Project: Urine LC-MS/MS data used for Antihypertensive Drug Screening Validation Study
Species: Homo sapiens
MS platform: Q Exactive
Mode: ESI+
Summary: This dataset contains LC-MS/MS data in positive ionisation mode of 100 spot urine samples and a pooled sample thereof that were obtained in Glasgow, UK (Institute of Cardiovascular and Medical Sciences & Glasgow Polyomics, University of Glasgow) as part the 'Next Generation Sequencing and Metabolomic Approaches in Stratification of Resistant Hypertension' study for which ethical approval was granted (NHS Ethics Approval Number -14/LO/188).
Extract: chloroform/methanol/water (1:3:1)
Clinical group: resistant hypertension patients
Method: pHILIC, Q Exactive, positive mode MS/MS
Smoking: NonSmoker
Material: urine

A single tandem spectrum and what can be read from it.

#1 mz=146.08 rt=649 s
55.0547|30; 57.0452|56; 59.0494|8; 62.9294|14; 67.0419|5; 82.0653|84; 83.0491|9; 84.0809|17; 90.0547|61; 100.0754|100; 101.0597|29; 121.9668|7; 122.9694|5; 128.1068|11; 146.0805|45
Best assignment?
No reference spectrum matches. Formula: undetermined. Low-mass fragments fit 101.0597 C5H9O2+, 100.0754 C5H10NO+, 90.0547 C3H8NO2+, 84.0809 C5H10N+, 83.0491 C5H7O+, 82.0653 C5H8N+, 59.0494 C3H7O+. Commonly read as 84.0809 (lysine or pipecolate immonium), though other structures fit.
